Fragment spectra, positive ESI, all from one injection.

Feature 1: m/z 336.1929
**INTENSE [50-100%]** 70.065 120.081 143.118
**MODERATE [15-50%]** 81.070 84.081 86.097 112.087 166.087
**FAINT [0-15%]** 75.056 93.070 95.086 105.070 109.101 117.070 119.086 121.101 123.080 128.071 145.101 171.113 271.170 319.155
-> [M+H]+ of C17H25N3O4; a weak lead is Gly-Leu-Phe, CC(C)CC(NC(=O)CN)C(=O)NC(Cc1ccccc1)C(=O)O or something close to it. Retention 2.5 min.
Structure candidates for C17H25N3O4 [M+H]+, most likely first: Gly-Ile-Phe, CCC(C)C(NC(=O)CN)C(=O)NC(Cc1ccccc1)C(=O)O (0.23) | Gly-Leu-Phe, CC(C)CC(NC(=O)CN)C(=O)NC(Cc1ccccc1)C(=O)O (0.13) | not listed (0.64)
Assigned peaks: 70.065 = C4H8N+ | 75.056 = C2H7N2O+ | 81.070 = C6H9+ | 84.081 = C5H10N+ | 86.097 = C5H12N+ | 93.070 = C7H9+ | 95.086 = C7H11+ | 105.070 = C8H9+ | 109.101 = C8H13+ | 112.087 = C5H10N3+ | 117.070 = C9H9+ | 119.086 = C9H11+ | 120.081 = C8H10N+ | 123.080 = C8H11O+ | 128.071 = C6H10NO2+ | 143.118 = C7H15N2O+ | 145.101 = C11H13+ | 166.087 = C9H12NO2+ | 171.113 = C8H15N2O2+

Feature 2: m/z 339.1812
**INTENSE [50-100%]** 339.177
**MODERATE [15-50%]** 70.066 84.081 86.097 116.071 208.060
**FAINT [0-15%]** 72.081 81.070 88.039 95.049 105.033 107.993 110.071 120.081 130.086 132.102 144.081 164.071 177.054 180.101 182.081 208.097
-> Fragments with one fitting formula: 144.081 C10H10N+, 120.081 C8H10N+, 116.071 C5H10NO2+, 110.071 C5H8N3+, 95.049 C6H7O+, 88.039 C3H6NO2+, 86.097 C5H12N+, 84.081 C5H10N+, 81.070 C6H9+, 72.081 C4H10N+, 70.066 C4H8N+. Often a marker: 120.081 (phenylalanine immonium), 110.071 (histidine immonium), 86.097 (leucine or isoleucine immonium); isomers are possible. Retention 2.5 min.

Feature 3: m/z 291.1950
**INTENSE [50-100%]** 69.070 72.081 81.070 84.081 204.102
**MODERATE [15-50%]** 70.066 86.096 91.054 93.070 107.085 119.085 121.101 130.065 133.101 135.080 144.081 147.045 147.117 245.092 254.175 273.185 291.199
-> Neutral losses: H2O to 273.185. Fragments with one fitting formula: 147.117 C11H15+, 133.101 C10H13+, 119.085 C9H11+, 107.085 C8H11+, 93.070 C7H9+, 91.054 C7H7+, 86.096 C5H12N+, 84.081 C5H10N+, 81.070 C6H9+, 72.081 C4H10N+, 70.066 C4H8N+, 69.070 C5H9+. Often a marker: 91.054 (benzyl or tropylium), 86.096 (leucine or isoleucine immonium), 84.081 (lysine or pipecolate immonium); isomers are possible. Retention 2.5 min.

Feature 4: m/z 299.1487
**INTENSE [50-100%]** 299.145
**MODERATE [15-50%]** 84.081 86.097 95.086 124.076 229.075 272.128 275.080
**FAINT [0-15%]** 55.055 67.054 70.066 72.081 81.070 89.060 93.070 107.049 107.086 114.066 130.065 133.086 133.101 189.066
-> Fragments with one fitting formula: 133.101 C10H13+, 130.065 C9H8N+, 124.076 C7H10NO+, 107.086 C8H11+, 95.086 C7H11+, 93.070 C7H9+, 89.060 C4H9O2+, 86.097 C5H12N+, 84.081 C5H10N+, 81.070 C6H9+, 72.081 C4H10N+, 70.066 C4H8N+, 67.054 C5H7+, 55.055 C4H7+. Often a marker: 130.065 (indole methylene), 89.060 (polyethylene glycol unit), 86.097 (leucine or isoleucine immonium); isomers are possible. Retention 2.5 min.

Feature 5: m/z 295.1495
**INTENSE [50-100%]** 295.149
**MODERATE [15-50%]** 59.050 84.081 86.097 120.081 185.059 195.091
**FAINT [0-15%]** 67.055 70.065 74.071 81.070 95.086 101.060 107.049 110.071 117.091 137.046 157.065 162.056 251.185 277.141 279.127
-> Tentative composition C11H23N2O7+. This spectrum alone may not be enough to confirm it. Retention 2.5 min.
Assigned peaks: 59.050 = C3H7O+ | 67.055 = C5H7+ | 70.065 = C4H8N+ | 81.070 = C6H9+ | 84.081 = C5H10N+ | 86.097 = C5H12N+ | 95.086 = C7H11+ | 101.060 = C5H9O2+ | 107.049 = C7H7O+ | 117.091 = C6H13O2+ | 120.081 = C8H10N+ | 162.056 = C9H8NO2+ | 295.149 = precursor

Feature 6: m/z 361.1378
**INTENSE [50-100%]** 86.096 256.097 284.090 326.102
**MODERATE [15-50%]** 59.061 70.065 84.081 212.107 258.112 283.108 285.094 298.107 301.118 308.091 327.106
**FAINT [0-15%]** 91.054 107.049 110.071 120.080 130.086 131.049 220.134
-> Neutral losses: H2O + NH3 to 326.102, C2H4O2 to 301.118. Fragments with one fitting formula: 120.080 C8H10N+, 110.071 C5H8N3+, 107.049 C7H7O+, 91.054 C7H7+, 86.096 C5H12N+, 84.081 C5H10N+, 70.065 C4H8N+, 59.061 C2H7N2+. Often a marker: 86.096 (leucine or isoleucine immonium), 84.081 (lysine or pipecolate immonium), 70.065 (proline immonium); isomers are possible. Retention 2.5 min.

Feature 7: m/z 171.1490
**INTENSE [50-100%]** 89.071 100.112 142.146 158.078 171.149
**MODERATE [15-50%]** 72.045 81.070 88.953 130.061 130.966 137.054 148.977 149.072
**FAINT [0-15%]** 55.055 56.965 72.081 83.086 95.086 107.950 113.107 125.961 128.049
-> Likely formula C9H18N2O ([M+H]+, ion C9H19N2O+). Retention 2.5 min.
Assigned peaks: 55.055 = C4H7+ | 72.045 = C3H6NO+ (loss of C6H13N) | 72.081 = C4H10N+ (loss of C5H9NO) | 81.070 = C6H9+ (loss of C3H10N2O) | 83.086 = C6H11+ (loss of C3H8N2O) | 89.071 = C3H9N2O+ (loss of C6H10) | 95.086 = C7H11+ (loss of C2H8N2O) | 100.112 = C6H14N+ (loss of C3H5NO) | 113.107 = C6H13N2+ (loss of C3H6O) | 171.149 = precursor

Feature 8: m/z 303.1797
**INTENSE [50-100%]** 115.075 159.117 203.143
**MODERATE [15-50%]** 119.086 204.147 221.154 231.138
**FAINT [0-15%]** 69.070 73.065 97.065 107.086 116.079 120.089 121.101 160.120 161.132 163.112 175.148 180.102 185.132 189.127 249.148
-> Likely formula C15H26O6 ([M+H]+, ion C15H27O6+). Retention 2.5 min.
Assigned peaks: 69.070 = C5H9+ | 73.065 = C4H9O+ | 97.065 = C6H9O+ | 107.086 = C8H11+ | 115.075 = C6H11O2+ | 119.086 = C9H11+ | 159.117 = C12H15+ | 161.132 = C12H17+ | 163.112 = C11H15O+ | 175.148 = C13H19+ | 185.132 = C14H17+ | 189.127 = C13H17O+ | 203.143 = C14H19O+ | 221.154 = C14H21O2+ (loss of CH6O4) | 231.138 = C15H19O2+ (loss of H8O4) | 249.148 = C15H21O3+ (loss of 3 H2O)

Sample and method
Species: Mus musculus
Instrument: Q Exactive
Study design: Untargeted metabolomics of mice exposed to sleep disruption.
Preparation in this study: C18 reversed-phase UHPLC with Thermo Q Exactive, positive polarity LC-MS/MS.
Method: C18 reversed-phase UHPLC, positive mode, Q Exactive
Treatment: sleep disruption (group not specified)
Strain: C57BL/6N
Study: ONR MouseStudy
Tags: Sleep disruption
Accession: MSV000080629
